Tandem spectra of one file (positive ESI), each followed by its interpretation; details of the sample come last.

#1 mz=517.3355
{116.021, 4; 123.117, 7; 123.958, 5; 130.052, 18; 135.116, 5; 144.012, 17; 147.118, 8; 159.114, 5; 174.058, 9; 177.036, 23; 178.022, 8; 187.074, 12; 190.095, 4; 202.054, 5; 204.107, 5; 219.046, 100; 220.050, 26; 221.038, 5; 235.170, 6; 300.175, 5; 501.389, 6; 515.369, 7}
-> Ranked ion formulas (unconfirmed): C26H49N2O6S+, score 0.22. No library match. RT = 11.3 min

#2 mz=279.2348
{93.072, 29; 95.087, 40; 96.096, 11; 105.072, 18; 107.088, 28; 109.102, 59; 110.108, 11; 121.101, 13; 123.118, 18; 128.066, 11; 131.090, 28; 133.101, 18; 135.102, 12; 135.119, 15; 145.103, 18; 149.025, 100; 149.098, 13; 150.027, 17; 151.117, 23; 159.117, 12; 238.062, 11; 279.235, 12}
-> Tentative composition C18H31O2+. RT = 11.1 min

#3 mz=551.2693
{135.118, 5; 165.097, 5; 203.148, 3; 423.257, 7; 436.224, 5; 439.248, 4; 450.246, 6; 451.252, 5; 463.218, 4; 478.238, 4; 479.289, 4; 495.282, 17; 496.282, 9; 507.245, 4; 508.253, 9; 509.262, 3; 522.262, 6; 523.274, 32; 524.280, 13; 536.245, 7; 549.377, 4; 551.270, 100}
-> Losses from the precursor: CO to 523.274, C2H2O to 509.262. No confident formula. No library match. RT = 10.8 min

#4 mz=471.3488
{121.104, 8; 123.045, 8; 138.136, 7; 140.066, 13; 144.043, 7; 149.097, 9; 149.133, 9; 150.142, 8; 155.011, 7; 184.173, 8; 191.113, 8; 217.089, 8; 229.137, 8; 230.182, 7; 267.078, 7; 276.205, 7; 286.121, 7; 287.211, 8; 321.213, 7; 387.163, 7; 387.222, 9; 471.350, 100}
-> Tentative composition C30H47O4+. The call may need more than this one scan. RT = 11.6 min

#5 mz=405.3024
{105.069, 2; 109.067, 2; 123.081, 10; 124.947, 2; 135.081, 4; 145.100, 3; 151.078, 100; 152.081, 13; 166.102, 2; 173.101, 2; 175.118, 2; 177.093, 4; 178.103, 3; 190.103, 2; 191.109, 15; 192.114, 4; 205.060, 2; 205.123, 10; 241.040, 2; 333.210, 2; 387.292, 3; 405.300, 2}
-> [M+H]+ of C25H40O4; a weak lead is 11'-Carboxy-gamma-chromanol, Cc1c(O)cc2c(c1C)OC(C)(CCCC(C)CCCC(C)CCC(=O)O)CC2 or something close to it. Estimated probability 0.68. RT = 11.1 min.
Peaks: m/z 123.081 C8H11O+; m/z 151.078 C9H11O2+; m/z 177.093 C11H13O2+; m/z 191.109 C12H15O2+; m/z 205.123 C13H17O2+; m/z 405.300 C25H41O4+ precursor
Structure candidates for C25H40O4 [M+H]+, most likely first: 11'-Carboxy-gamma-chromanol, Cc1c(O)cc2c(c1C)OC(C)(CCCC(C)CCCC(C)CCC(=O)O)CC2 (0.68); something else (0.32)

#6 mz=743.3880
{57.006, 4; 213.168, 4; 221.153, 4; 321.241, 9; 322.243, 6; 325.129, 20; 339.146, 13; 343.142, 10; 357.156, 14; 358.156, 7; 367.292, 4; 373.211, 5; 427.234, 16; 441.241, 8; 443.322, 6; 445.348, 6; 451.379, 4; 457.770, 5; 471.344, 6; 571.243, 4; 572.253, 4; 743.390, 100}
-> No confident formula. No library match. RT = 10.8 min

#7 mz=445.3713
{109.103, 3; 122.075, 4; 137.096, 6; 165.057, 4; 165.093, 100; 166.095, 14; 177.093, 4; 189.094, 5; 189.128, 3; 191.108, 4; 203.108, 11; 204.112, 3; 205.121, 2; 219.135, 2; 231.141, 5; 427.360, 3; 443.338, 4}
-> Ion formula C29H49O3+; adduct and structure open. This scan alone may not settle the call. Estimated probability 0.97. RT = 11.2 min.
Peaks: m/z 137.096 C9H13O+; m/z 165.093 C10H13O2+; m/z 177.093 C11H13O2+; m/z 189.094 C12H13O2+; m/z 203.108 C13H15O2+; m/z 231.141 C15H19O2+
Structure candidates for C29H48O3 [M+H]+, most likely first: Cc1c(C)c2c(c(C)c1O)CC(=O)C(C)(CCCC(C)CCCC(C)CCCC(C)C)O2 (0.19); Cc1c(C)c2c(c(C)c1O)CCC(C=O)(CCCC(C)CCCC(C)CCCC(C)C)O2 (in silico) (0.03); something else (0.78)

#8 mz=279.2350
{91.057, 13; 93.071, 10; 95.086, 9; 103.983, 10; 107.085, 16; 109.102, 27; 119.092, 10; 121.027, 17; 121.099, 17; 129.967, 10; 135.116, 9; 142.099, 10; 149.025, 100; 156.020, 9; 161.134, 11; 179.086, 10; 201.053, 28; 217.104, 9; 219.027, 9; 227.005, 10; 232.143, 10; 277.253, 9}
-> Tentative composition C18H31O2+. This scan alone may not settle the call. Some main peaks are unassigned, so the spectrum may be mixed. RT = 11.3 min

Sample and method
The study covers: Homo sapiens, Rattus norvegicus
MS platform: maXis
Preparation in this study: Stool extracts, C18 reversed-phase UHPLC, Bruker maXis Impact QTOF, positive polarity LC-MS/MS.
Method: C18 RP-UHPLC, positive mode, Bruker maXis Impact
Material: stool
Study: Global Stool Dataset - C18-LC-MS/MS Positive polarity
Keywords: Stool
